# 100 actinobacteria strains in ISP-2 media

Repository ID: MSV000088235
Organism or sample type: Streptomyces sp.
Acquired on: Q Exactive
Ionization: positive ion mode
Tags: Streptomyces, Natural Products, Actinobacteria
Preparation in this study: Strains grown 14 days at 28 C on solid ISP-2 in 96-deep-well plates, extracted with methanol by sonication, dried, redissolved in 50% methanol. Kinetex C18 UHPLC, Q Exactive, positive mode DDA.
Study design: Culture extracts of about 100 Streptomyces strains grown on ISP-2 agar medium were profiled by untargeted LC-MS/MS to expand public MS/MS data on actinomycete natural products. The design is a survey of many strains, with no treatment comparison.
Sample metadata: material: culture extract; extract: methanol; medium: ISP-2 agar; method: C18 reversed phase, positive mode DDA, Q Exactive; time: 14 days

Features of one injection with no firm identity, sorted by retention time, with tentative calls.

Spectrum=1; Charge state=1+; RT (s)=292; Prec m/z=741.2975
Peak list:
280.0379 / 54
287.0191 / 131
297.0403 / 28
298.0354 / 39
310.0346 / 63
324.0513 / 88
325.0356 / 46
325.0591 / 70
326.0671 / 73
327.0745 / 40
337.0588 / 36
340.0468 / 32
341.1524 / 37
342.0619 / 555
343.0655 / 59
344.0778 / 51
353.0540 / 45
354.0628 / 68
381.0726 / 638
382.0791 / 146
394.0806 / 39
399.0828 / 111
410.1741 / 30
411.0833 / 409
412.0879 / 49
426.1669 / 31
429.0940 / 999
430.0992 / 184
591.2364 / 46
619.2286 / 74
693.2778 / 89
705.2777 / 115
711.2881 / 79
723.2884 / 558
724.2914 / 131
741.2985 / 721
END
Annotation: Precursor loses H2O to 723.2884, 2 H2O to 705.2777. Tentative formulas, best first: C36H45N4O13+ (score 0.19, explains 100%). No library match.

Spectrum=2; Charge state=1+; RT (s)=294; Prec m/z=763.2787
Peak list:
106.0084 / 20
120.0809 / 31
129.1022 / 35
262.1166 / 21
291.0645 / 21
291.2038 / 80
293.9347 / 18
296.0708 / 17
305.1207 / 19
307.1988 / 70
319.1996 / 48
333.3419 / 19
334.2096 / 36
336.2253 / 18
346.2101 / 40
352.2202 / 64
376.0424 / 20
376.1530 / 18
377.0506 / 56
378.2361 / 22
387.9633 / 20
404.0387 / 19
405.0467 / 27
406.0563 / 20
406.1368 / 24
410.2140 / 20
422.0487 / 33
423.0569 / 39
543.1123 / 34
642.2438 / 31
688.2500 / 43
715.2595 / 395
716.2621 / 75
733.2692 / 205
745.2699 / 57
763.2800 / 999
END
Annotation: Precursor loses H2O to 745.2699, CH2O to 733.2692. Small ions: 120.0809 C8H10N+. No confident formula. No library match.

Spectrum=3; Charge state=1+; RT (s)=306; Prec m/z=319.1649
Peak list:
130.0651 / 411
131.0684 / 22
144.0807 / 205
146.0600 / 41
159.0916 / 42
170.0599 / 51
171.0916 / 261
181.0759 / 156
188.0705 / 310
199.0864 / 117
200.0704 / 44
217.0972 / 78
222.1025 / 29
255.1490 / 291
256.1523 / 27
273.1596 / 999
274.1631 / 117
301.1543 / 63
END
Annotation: [M+H]+ of C17H22N2O4; a weak lead is 2-[(2-butoxyacetyl)amino]-3-(1H-indol-3-yl)propanoic acid, CCCCOCC(=O)NC(Cc1c[nH]c2ccccc12)C(=O)O or something close to it. Likely class: Carboxylic acids and derivatives. (p = 0.52).
Peak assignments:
  301.1543: C17H21N2O3+ (loss of H2O)
  273.1596: C16H21N2O2+ (loss of CH2O2)
  255.1490: C16H19N2O+ (loss of CH2O2 + H2O)
  217.0972: C12H13N2O2+ (loss of C5H10O2)
  200.0704: C12H10NO2+ (loss of C5H13NO2)
  199.0864: C12H11N2O+ (loss of C5H12O3)
  188.0705: C11H10NO2+ (loss of C6H13NO2)
  171.0916: C11H11N2+ (loss of C6H12O4)
  170.0599: C11H8NO+ (loss of C6H15NO3)
  159.0916: C10H11N2+ (loss of C7H12O4)
  146.0600: C9H8NO+ (loss of C8H15NO3)
  144.0807: C10H10N+ (loss of C7H13NO4)
  130.0651: C9H8N+ (loss of C8H15NO4)
Ranked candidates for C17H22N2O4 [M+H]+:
  2-[(2-butoxyacetyl)amino]-3-(1H-indol-3-yl)propanoic acid, CCCCOCC(=O)NC(Cc1c[nH]c2ccccc12)C(=O)O (0.18)
  none of these (0.82)

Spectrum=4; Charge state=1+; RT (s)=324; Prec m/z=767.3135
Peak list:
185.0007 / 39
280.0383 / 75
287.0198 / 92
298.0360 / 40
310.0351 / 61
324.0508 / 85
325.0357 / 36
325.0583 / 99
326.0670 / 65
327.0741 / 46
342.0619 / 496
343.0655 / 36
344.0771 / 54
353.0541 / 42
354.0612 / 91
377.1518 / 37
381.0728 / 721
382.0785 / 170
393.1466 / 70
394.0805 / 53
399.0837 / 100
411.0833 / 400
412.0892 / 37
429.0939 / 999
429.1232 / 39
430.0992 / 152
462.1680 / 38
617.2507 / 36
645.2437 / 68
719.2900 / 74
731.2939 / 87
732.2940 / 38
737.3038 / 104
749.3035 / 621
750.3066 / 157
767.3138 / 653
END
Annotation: Precursor loses H2O to 749.3035, CH2O to 737.3038. No confident formula. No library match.

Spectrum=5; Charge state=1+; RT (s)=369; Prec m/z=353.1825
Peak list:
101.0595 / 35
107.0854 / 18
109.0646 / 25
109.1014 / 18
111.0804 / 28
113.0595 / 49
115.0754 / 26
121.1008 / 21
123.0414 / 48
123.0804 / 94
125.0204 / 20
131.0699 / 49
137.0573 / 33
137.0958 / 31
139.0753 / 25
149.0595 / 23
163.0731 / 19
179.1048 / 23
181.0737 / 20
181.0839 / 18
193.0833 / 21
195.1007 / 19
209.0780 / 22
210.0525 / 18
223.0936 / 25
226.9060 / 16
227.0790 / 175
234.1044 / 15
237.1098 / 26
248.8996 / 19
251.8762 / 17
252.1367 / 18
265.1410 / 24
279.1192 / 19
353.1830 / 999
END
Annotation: Likely Trp-C8:0, CCCCCCCC(=O)NC(Cc1c[nH]c2ccccc12)C(=O)O (C19H26N2O3, [M+Na]+). Likely class: Carboxylic acids and derivatives. This ion alone may not settle the call. (p = 0.81).
Peak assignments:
  353.1830: C19H26N2NaO3+ precursor
  252.1367: C15H19NNaO+ (loss of C4H7NO2)
  227.0790: C11H12N2NaO2+ (loss of C8H14O)
  210.0525: C11H9NNaO2+ (loss of C8H17NO)
  195.1007: C11H15O3+ (loss of C8H11N2Na)
  193.0833: C9H14NaO3+ (loss of C10H12N2)
  181.0839: C8H14NaO3+ (loss of C11H12N2)
  181.0737: C10H10N2Na+ (loss of C9H16O3)
  179.1048: C9H16NaO2+ (loss of C10H10N2O)
  163.0731: C8H12NaO2+ (loss of C11H14N2O)
  149.0595: C9H9O2+
  139.0753: C8H11O2+
  137.0958: C9H13O+
  137.0573: C6H10NaO2+
  131.0699: C6H11O3+
  125.0204: C4H6NaO3+
  123.0804: C8H11O+
  123.0414: C5H8NaO2+
  121.1008: C9H13+
  115.0754: C6H11O2+
  113.0595: C6H9O2+
  111.0804: C7H11O+
  109.1014: C8H13+
  109.0646: C7H9O+
  107.0854: C8H11+
  101.0595: C5H9O2+
